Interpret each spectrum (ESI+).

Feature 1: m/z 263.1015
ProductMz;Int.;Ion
157.0732;100;
175.0855;61;C10H11N2O+ (C3H4O3 lost)
221.0908;36;C11H13N2O3+ (C2H2O lost)
203.0784;31;
130.0468;20;
263.0995;19;precursor
158.0585;13;C10H8NO+
158.0791;13;
217.0932;12;
245.0907;12;C13H13N2O3+ (H2O lost)
222.0954;11;
116.0675;5;
246.0945;4;
120.0752;4;
207.0595;4;
175.1264;4;
252.0927;4;
129.0532;4;
131.0470;3;
147.0706;3;
218.0994;3;
176.0912;3;
Likely formula C13H14N2O4 ([M+H]+, ion C13H15N2O4+). It comes off at 135 s.

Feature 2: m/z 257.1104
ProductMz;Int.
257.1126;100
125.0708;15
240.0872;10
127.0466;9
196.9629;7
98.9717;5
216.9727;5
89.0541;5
Best ion formula, uncertain: C11H17N2O5+. A better scan would help confirm this. It comes off at 29 s.

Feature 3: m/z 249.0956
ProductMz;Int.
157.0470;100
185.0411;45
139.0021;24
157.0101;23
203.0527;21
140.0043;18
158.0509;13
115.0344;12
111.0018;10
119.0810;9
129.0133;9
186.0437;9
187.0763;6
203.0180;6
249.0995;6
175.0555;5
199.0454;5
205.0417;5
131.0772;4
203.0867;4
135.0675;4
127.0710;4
Ion formula C10H17O7+; adduct and structure open. A better scan would help confirm this. Much of the strong signal is not assigned to this ion. It comes off at 155 s.

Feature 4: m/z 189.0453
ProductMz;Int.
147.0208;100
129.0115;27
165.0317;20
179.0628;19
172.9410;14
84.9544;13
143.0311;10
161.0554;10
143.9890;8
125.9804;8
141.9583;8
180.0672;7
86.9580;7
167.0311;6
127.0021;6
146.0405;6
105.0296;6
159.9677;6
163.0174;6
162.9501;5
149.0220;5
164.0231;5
Likely magnesium adduct ion: MgC3H9N4O4+. A better scan would help confirm this. It comes off at 11 s.

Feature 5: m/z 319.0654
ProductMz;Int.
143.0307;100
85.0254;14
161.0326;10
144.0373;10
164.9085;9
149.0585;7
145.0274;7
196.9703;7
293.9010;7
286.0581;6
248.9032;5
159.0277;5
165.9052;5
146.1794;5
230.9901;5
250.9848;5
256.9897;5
Ion formula C12H15O10+; adduct and structure open. A better scan would help confirm this. Much of the strong signal is not assigned to this ion. It comes off at 43 s.

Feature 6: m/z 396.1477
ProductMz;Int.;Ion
220.1151;100;C9H18NO5+
378.1431;58;
202.1042;30;
231.0508;19;C9H11O7+
221.1291;10;
266.0819;10;
277.0697;10;C14H13O6+
98.0185;9;
337.0943;9;
356.8980;8;
342.1185;8;C15H20NO8+ (3 H2O lost)
232.0545;8;
286.1238;8;
315.0051;8;
155.1166;7;
170.0785;7;
184.0898;7;
90.0489;7;
300.0550;7;C8H14NO11+ (C7H12 lost)
380.1465;7;
139.0337;6;
183.0276;6;C8H7O5+
Likely formula C15H25NO11 ([M+H]+, ion C15H26NO11+). A better scan would help confirm this. It comes off at 44 s.

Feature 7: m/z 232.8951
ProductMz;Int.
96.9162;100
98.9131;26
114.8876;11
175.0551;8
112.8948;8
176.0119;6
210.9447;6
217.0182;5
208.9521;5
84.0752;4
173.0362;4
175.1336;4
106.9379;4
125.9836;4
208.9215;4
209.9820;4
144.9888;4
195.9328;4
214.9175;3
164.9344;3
Reads as inorganic or metal-containing ion. A better scan would help confirm this. It comes off at 13 s.

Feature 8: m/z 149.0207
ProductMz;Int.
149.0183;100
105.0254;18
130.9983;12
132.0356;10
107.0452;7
Best ion formula, uncertain: C3H5N2O5+. A better scan would help confirm this. It comes off at 137 s.

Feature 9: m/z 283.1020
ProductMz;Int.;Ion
151.0592;100;
254.0435;17;
152.0605;14;
137.0435;9;
174.0907;9;
187.0918;8;
266.0482;7;
211.9360;6;
159.0631;6;
151.0255;5;C5H3N4O2+
125.0144;5;
135.0444;5;C8H7O2+
201.0312;5;
232.9806;4;
148.0392;4;C8H6NO2+
268.0389;4;
145.0484;4;
255.0148;4;
255.0451;4;
193.0251;4;
189.9260;3;
Ion formula C11H15N4O5+; adduct and structure open. A better scan would help confirm this. It comes off at 41 s.

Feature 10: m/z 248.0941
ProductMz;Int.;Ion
231.0681;100;C10H15O4S+ (NH3 lost)
248.0950;61;precursor
171.0623;37;
232.0759;15;
107.0474;15;C7H7O+
135.0407;14;
183.1115;11;
99.0390;9;
203.0444;9;
166.0818;8;
172.9442;8;
206.9612;8;
87.0917;8;
236.0853;7;
98.9751;7;H3O4S+
221.0505;7;
229.1210;6;
125.0696;6;
181.9234;6;
221.9400;6;
178.9973;5;
212.0691;5;
Best ion formula, uncertain: C10H18NO4S+. A better scan would help confirm this. It comes off at 77 s.

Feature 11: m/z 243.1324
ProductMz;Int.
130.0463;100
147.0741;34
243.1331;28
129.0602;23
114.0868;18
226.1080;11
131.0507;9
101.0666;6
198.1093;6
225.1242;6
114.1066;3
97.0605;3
Likely formula C11H18N2O4 ([M+H]+, ion C11H19N2O4+). Much of the strong signal is not assigned to this ion. It comes off at 136 s.

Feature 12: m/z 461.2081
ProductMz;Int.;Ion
242.1011;100;
264.0819;15;
225.0243;11;
244.1069;11;
242.0658;10;C10H12NO6+
281.1392;10;C15H21O5+
230.0006;8;
83.0135;7;C4H3O2+
243.1166;7;C7H19N2O7+
315.3555;7;
330.8687;7;
360.9277;7;
381.9595;7;
425.9982;7;
277.0681;6;C9H13N2O8+
274.9456;6;
310.0231;6;
370.9552;6;
390.8709;6;
243.1043;5;
313.3274;5;
399.9947;5;
[2M+Na]+ of C9H17NO5, probably pantothenic acid, CC(C)(CO)C(O)C(=O)NCCC(=O)O. Another ion of the same compound would help confirm this. It comes off at 54 s.

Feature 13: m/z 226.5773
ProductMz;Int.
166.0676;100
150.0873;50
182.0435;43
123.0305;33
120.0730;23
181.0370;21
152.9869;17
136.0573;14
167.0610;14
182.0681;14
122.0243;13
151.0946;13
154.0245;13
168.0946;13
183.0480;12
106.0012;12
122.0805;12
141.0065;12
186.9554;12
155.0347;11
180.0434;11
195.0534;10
Not annotated. It comes off at 143 s.

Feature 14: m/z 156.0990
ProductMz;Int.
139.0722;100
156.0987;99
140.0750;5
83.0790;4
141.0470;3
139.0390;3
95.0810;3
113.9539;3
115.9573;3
Neutral losses: NH3 to 139.0722. Ranked ion formulas (unconfirmed): C6H15NNaO2+ 0.17. It comes off at 139 s.

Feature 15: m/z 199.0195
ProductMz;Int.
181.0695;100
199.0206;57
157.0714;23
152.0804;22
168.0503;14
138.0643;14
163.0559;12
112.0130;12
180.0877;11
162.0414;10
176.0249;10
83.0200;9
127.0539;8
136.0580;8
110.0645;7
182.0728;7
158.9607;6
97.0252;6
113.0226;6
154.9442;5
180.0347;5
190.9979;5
Best ion formula, uncertain: C6H8NaO6+. Another ion of the same compound would help confirm this. Much of the strong signal is not assigned to this ion. It comes off at 17 s.

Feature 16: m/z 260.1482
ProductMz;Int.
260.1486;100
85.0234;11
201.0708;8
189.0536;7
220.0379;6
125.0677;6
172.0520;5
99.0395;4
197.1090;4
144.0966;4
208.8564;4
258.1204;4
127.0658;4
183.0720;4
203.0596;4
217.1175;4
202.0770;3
Ion formula C12H22NO5+; adduct and structure open. A better scan would help confirm this. It comes off at 29 s.

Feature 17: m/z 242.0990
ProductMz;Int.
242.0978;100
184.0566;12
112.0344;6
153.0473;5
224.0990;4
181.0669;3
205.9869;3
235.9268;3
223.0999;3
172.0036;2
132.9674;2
Ion formula C9H17NNaO5+; adduct and structure open. Another ion of the same compound would help confirm this. It comes off at 54 s.

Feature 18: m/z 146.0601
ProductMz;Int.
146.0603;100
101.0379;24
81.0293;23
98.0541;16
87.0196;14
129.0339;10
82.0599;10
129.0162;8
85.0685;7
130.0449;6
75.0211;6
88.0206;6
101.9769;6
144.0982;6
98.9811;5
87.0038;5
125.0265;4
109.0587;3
Neutral losses: NH3 to 129.0339, CH3NO to 101.0379. It comes off at 34 s.

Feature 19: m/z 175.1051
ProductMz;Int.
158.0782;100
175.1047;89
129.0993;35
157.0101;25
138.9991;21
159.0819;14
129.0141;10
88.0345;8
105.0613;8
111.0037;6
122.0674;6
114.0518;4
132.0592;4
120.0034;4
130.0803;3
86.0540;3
Neutral losses: NH3 to 158.0782, CH2O2 to 129.0993. It comes off at 22 s.

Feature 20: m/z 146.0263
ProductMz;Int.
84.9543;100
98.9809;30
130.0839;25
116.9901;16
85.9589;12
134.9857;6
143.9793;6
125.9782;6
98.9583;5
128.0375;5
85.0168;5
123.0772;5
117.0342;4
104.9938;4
Reads as inorganic or metal-containing ion. It comes off at 11 s.

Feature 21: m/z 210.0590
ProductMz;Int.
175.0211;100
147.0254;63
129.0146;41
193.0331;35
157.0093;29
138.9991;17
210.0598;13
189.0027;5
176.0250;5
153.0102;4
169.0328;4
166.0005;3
Best ion formula, uncertain: C6H12NO7+. Another ion of the same compound would help confirm this. Much of the strong signal is not assigned to this ion. It comes off at 20 s.

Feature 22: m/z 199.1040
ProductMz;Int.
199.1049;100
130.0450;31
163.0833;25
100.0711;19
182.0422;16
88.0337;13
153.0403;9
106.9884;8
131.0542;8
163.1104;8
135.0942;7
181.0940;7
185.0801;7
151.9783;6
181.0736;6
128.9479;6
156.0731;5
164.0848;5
Neutral losses: H2O to 181.0940, 2 H2O to 163.0833. It comes off at 41 s.

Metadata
Sample origin: Homo sapiens
MS platform: maXis
Material: urine
Clinical group: healthy
Title: DrugMetabolism
MassIVE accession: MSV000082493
